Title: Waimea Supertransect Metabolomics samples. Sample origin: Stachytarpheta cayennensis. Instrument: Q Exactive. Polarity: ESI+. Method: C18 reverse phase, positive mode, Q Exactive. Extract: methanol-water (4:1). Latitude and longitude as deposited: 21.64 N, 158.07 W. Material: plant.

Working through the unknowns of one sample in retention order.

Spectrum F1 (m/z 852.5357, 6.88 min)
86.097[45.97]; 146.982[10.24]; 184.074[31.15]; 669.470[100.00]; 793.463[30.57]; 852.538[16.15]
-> Neutral losses: C3H9N to 793.463. By mass alone: 86.097 C5H12N+.

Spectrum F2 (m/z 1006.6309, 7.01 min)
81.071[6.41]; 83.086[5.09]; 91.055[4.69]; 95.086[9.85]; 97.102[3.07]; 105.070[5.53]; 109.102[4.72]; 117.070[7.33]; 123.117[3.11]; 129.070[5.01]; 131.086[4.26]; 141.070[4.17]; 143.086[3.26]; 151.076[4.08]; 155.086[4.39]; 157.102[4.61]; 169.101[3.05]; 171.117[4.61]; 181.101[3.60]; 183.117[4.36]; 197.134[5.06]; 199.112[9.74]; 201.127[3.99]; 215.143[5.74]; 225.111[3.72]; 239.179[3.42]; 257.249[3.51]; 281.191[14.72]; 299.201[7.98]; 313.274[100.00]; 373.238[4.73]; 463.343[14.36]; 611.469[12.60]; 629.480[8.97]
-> By mass alone: 129.070 C10H9+, 117.070 C9H9+, 105.070 C8H9+, 95.086 C7H11+, 83.086 C6H11+, 81.071 C6H9+.

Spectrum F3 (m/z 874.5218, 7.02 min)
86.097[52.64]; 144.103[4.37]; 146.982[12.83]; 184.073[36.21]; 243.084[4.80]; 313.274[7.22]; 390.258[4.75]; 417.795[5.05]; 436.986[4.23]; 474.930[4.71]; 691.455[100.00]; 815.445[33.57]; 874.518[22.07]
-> Best ion formula, uncertain: C46H78NNaO11P+. Likely class: Glycerophospholipids. This scan alone may not settle the call. Estimated probability 0.67.
Peak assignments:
86.097 = C5H12N+
144.103 = C7H14NO2+
146.982 = C2H5NaO4P+
243.084 = C9H16NaO6+
874.518 = C46H78NNaO11P+ (precursor)

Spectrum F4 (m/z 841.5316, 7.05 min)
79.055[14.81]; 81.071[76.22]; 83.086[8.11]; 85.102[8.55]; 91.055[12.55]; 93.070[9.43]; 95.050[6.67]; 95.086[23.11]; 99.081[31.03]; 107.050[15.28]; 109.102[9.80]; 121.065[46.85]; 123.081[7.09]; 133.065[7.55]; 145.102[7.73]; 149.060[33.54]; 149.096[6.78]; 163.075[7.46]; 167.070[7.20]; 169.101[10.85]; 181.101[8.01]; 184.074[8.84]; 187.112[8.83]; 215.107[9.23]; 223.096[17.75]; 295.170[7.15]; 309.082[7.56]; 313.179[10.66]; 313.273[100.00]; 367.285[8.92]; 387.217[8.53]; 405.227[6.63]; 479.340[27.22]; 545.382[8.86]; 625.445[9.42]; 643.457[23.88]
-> By mass alone: 169.101 C13H13+, 149.096 C10H13O+, 145.102 C11H13+, 123.081 C8H11O+, 121.065 C8H9O+, 109.102 C8H13+, 107.050 C7H7O+, 99.081 C6H11O+, 95.086 C7H11+, 95.050 C6H7O+, 93.070 C7H9+, 91.055 C7H7+, 85.102 C6H13+, 83.086 C6H11+, 81.071 C6H9+, 79.055 C6H7+.

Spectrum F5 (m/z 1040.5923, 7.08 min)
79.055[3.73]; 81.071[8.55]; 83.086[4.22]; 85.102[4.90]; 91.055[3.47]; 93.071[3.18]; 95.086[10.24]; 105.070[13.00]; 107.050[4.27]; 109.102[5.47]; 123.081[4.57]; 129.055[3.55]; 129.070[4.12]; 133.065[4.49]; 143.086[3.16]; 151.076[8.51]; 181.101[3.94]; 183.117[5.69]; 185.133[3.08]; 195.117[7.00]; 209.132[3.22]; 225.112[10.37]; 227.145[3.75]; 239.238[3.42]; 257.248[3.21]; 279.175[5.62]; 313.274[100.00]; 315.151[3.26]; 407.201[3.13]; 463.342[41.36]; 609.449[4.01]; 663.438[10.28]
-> By mass alone: 109.102 C8H13+, 105.070 C8H9+, 95.086 C7H11+, 81.071 C6H9+.

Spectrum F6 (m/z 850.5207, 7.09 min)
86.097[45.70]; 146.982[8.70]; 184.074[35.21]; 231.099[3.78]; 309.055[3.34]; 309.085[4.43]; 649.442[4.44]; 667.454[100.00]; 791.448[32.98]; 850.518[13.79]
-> Likely formula C44H78NO11P ([M+Na]+, ion C44H78NNaO11P+). Likely class: Glycerophospholipids. Estimated probability 0.97.
Ranked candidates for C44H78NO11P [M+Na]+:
CCCCCC=CCC1C(=CC2OC2CCCC(=O)OC(COC(=O)CCCCCCCCCCCCCCC)COP(=O)([O-])OCC[N+](C)(C)C)C(=O)CC1O 0.25
CCCCCC=CCC=CCCCCCCCC(=O)OCC(COP(=O)([O-])OCC[N+](C)(C)C)OC(=O)CC=CCC1C(O)CC(O)C1C=CC(O)CCCCC 0.07
CCCCCC=CCC=CCCCCCCCC(=O)OC(COC(=O)CC=CCC1C(O)CC(O)C1C=CC(O)CCCCC)COP(=O)([O-])OCC[N+](C)(C)C 0.06
something else 0.62
Peak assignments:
86.097 = C5H12N+
146.982 = C2H5NaO4P+
649.442 = C41H62O4P+
667.454 = C32H69NaO10P+ (loss of C12H9NO)
791.448 = C41H69NaO11P+ (loss of C3H9N)
850.518 = C44H78NNaO11P+ (precursor)

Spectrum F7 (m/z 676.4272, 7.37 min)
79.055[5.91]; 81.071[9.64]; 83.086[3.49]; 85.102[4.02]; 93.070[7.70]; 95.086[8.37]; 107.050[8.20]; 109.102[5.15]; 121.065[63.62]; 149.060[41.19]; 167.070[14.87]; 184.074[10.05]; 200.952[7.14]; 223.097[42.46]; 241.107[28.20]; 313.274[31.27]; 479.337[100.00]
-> Formula candidates: C34H62NO12+ (86% of fragment height). Top candidate: [M+NH4]+ of C34H58O12. If C34H62NO12+: fragment formulas: 479.337 C28H47O6+, 313.274 C19H37O3+, 241.107 C12H17O5+, 223.097 C12H15O4+, 200.952 C2HO11+, 167.070 C9H11O3+, 149.060 C9H9O2+, 121.065 C8H9O+, 109.102 C8H13+, 107.050 C7H7O+, 95.086 C7H11+, 93.070 C7H9+, 85.102 C6H13+, 81.071 C6H9+, 79.055 C6H7+.

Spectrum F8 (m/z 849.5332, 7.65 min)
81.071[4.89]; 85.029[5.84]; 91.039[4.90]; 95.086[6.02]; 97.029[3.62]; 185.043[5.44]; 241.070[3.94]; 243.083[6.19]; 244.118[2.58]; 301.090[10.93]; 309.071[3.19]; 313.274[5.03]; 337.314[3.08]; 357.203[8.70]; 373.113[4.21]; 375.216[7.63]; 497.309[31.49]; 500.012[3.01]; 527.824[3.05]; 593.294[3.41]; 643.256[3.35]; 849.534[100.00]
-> By mass alone: 97.029 C5H5O2+, 95.086 C7H11+, 91.039 C3H7O3+, 85.029 C4H5O2+, 81.071 C6H9+.

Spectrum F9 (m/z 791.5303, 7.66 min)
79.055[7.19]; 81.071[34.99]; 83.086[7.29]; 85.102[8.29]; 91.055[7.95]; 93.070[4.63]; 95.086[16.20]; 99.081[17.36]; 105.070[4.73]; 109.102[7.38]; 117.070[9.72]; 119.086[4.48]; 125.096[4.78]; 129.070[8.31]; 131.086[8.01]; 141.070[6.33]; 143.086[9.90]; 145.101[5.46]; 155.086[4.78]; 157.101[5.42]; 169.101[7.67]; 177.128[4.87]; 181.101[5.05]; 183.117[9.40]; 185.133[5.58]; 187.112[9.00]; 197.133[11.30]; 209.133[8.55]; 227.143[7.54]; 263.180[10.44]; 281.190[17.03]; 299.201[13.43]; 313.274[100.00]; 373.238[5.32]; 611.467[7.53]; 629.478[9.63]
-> By mass alone: 157.101 C12H13+, 143.086 C11H11+, 141.070 C11H9+, 131.086 C10H11+, 129.070 C10H9+, 117.070 C9H9+, 109.102 C8H13+, 99.081 C6H11O+, 95.086 C7H11+, 91.055 C7H7+, 85.102 C6H13+, 83.086 C6H11+, 81.071 C6H9+, 79.055 C6H7+.

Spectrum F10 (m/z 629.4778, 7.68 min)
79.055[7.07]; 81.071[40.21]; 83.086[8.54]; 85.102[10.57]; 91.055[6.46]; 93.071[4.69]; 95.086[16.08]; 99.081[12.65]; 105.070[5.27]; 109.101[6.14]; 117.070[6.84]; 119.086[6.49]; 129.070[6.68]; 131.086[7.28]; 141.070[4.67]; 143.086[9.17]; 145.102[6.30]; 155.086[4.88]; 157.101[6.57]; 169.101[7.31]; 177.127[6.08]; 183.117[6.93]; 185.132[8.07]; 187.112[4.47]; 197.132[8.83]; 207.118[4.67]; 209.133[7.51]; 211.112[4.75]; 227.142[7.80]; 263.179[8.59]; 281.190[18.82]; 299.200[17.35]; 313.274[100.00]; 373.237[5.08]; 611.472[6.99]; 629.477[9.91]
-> The ion is C39H65O6+.

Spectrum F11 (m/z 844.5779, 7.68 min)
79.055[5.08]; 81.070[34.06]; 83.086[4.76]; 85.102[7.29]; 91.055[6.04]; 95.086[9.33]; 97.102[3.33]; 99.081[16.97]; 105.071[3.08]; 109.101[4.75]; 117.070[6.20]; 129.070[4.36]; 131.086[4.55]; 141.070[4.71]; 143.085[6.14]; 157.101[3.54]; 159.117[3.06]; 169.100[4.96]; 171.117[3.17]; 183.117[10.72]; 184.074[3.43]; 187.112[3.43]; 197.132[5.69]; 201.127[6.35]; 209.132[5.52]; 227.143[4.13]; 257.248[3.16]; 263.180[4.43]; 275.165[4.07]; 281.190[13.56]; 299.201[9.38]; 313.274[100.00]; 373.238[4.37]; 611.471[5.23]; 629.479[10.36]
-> By mass alone: 117.070 C9H9+, 99.081 C6H11O+, 95.086 C7H11+, 91.055 C7H7+, 85.102 C6H13+, 81.070 C6H9+, 79.055 C6H7+.

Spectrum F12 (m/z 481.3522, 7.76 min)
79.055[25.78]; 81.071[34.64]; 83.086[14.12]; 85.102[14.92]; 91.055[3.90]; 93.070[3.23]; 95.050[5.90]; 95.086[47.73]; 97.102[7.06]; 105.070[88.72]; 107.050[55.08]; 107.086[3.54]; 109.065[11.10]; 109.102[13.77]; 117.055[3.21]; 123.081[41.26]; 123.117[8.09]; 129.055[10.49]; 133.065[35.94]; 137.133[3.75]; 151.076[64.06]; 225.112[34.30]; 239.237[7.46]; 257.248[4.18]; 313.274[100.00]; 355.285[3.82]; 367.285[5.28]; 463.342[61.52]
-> Best ion formula, uncertain: C28H49O6+. Estimated probability 0.86.
Peak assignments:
79.055 = C6H7+
81.071 = C6H9+
83.086 = C6H11+
85.102 = C6H13+
95.050 = C6H7O+
95.086 = C7H11+
97.102 = C7H13+
105.070 = C8H9+
107.050 = C7H7O+
109.065 = C7H9O+
109.102 = C8H13+
123.081 = C8H11O+
123.117 = C9H15+
129.055 = C6H9O3+
133.065 = C9H9O+
151.076 = C9H11O2+
225.112 = C12H17O4+
239.237 = C16H31O+
257.248 = C16H33O2+
367.285 = C22H39O4+ (loss of C6H10O2)
463.342 = C28H47O5+ (loss of H2O)

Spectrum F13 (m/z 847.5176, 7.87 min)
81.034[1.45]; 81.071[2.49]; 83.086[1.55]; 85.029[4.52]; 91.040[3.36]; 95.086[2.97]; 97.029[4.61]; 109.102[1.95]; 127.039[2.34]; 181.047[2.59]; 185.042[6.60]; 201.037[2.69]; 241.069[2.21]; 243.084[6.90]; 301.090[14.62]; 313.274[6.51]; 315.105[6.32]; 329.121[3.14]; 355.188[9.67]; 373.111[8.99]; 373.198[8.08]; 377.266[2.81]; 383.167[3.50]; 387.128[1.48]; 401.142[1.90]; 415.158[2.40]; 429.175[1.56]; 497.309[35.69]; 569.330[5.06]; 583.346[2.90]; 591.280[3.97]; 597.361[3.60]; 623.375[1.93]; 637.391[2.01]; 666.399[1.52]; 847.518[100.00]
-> By mass alone: 127.039 C6H7O3+, 109.102 C8H13+, 97.029 C5H5O2+, 95.086 C7H11+, 91.040 C3H7O3+, 85.029 C4H5O2+, 81.071 C6H9+.

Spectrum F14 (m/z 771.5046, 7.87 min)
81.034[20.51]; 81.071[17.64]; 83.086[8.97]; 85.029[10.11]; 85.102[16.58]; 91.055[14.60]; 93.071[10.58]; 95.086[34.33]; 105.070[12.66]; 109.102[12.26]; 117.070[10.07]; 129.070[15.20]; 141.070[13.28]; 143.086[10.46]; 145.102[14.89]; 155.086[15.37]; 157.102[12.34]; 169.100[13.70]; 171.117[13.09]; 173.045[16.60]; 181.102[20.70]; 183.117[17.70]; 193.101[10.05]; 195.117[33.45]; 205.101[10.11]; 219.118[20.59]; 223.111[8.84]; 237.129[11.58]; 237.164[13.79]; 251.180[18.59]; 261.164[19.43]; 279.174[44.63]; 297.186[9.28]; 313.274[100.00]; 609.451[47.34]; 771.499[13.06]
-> By mass alone: 171.117 C13H15+, 157.102 C12H13+, 145.102 C11H13+, 143.086 C11H11+, 141.070 C11H9+, 129.070 C10H9+, 117.070 C9H9+, 109.102 C8H13+, 105.070 C8H9+, 95.086 C7H11+, 93.071 C7H9+, 91.055 C7H7+, 85.102 C6H13+, 85.029 C4H5O2+, 83.086 C6H11+, 81.071 C6H9+, 81.034 C5H5O+.

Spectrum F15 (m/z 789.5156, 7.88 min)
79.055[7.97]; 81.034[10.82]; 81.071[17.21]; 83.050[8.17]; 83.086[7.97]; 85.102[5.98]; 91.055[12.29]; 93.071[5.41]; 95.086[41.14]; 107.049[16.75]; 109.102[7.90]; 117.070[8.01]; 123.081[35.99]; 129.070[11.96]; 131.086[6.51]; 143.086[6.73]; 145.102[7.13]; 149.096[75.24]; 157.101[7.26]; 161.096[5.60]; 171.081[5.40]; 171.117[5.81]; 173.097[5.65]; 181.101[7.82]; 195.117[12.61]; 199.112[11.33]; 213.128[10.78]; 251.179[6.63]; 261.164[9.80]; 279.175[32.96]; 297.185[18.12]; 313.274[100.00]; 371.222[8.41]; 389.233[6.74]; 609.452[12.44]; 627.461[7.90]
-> By mass alone: 171.117 C13H15+, 149.096 C10H13O+, 145.102 C11H13+, 143.086 C11H11+, 131.086 C10H11+, 129.070 C10H9+, 123.081 C8H11O+, 117.070 C9H9+, 109.102 C8H13+, 107.049 C7H7O+, 95.086 C7H11+, 93.071 C7H9+, 91.055 C7H7+, 85.102 C6H13+, 83.086 C6H11+, 83.050 C5H7O+, 81.071 C6H9+, 81.034 C5H5O+, 79.055 C6H7+.

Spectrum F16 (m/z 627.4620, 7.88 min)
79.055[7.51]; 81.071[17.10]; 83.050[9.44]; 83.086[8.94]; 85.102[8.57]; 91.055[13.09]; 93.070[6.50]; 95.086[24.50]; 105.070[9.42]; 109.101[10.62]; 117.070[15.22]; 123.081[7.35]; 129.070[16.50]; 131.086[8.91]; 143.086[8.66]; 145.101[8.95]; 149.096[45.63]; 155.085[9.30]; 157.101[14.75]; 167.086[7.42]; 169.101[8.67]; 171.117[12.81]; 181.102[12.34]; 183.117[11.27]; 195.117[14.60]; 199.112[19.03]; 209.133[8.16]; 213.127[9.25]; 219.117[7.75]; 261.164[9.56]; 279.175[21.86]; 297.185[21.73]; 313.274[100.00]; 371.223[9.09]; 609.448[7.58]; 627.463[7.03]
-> Best ion formula, uncertain: C39H63O6+. Estimated probability 0.53.
Peak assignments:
79.055 = C6H7+
81.071 = C6H9+
83.050 = C5H7O+
83.086 = C6H11+
85.102 = C6H13+
91.055 = C7H7+
93.070 = C7H9+
95.086 = C7H11+
105.070 = C8H9+
109.101 = C8H13+
117.070 = C9H9+
123.081 = C8H11O+
129.070 = C10H9+
131.086 = C10H11+
143.086 = C11H11+
145.101 = C11H13+
149.096 = C10H13O+
155.085 = C12H11+
157.101 = C12H13+
167.086 = C13H11+
169.101 = C13H13+
171.117 = C13H15+
181.102 = C14H13+
195.117 = C15H15+
199.112 = C14H15O+
209.133 = C16H17+
213.127 = C15H17O+
219.117 = C17H15+
261.164 = C20H21+
279.175 = C20H23O+
297.185 = C20H25O2+
371.223 = C23H31O4+
627.463 = C39H63O6+ (precursor)
